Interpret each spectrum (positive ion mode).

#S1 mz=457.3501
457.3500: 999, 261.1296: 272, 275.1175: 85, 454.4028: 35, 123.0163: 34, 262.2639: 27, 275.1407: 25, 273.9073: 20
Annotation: Tentatively CCCCCCCCCCCCCCOCCOCCOCCOCCOCCO or a related isomer (C24H50O6, [M+Na]+). Estimated probability 0.65. RT 9.6 min.
Candidates for C24H50O6 [M+Na]+, with the chance of each: CCCCCCCCCCCCCCOCCOCCOCCOCCOCCO 0.65 | something else 0.35
Peak formulas, by exact mass: 457.3500: C24H50NaO6+ (precursor) | 261.1296: C10H22NaO6+ loss of C14H28

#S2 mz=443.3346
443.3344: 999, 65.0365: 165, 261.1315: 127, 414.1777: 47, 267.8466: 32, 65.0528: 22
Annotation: Best ion formula, uncertain: C23H48NaO6+. A better scan would help confirm this. Estimated probability 0.82. RT 9.6 min.
Candidates for C23H48O6 [M+Na]+, with the chance of each: 2-[2-[2-[2-(2-tridecoxyethoxy)ethoxy]ethoxy]ethoxy]ethanol, CCCCCCCCCCCCCOCCOCCOCCOCCOCCO 0.18 | CC(C)CCCCCCCCCCOCCOCCOCCOCCOCCO 0.03 | something else 0.79
Peak formulas, by exact mass: 443.3344: C23H48NaO6+ (precursor) | 261.1315: C10H22NaO6+ loss of C13H26

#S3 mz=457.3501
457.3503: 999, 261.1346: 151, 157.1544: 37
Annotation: Composition C24H50NaO6+; not identified further. A better scan would help confirm this. RT 9.7 min.

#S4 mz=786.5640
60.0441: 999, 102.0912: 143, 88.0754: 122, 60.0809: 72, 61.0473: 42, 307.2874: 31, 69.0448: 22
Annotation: Small ions: 88.0754 C4H10NO+, 60.0809 C3H10N+, 60.0441 C2H6NO+. No confident formula. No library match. RT 9.7 min.

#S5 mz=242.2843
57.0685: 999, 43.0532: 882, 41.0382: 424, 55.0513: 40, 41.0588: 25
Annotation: Composition C16H36N+; not identified further. Class: Organonitrogen compounds. Estimated probability 1.00. RT 9.8 min.
Peak formulas, by exact mass: 43.0532: C3H7+ loss of C13H29N | 41.0382: C3H5+

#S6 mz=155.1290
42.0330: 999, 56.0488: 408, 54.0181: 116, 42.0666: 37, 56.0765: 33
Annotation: Ion C7H15N4+, likely [M+H]+ of C7H14N4; structure open. Estimated probability 0.87. RT 9.8 min.
Peak formulas, by exact mass: 56.0488: C3H6N+ loss of C4H9N3 | 42.0330: C2H4N+ loss of C5H11N3

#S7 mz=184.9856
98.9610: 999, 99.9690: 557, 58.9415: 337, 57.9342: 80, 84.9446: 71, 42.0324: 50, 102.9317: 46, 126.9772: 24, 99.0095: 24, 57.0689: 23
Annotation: Likely inorganic or metal-containing ion. Estimated probability 0.80. RT 9.8 min.

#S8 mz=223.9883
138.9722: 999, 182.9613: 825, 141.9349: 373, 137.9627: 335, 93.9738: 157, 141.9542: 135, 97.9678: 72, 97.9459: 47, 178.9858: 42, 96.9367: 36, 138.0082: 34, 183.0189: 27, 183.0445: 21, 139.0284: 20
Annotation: Likely inorganic or metal-containing ion. Estimated probability 0.80. RT 9.9 min.

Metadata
Species: Thapsia garganica
Preparation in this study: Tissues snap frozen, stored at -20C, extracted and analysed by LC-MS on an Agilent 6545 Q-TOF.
Data set: Thapsia Chemical Defense
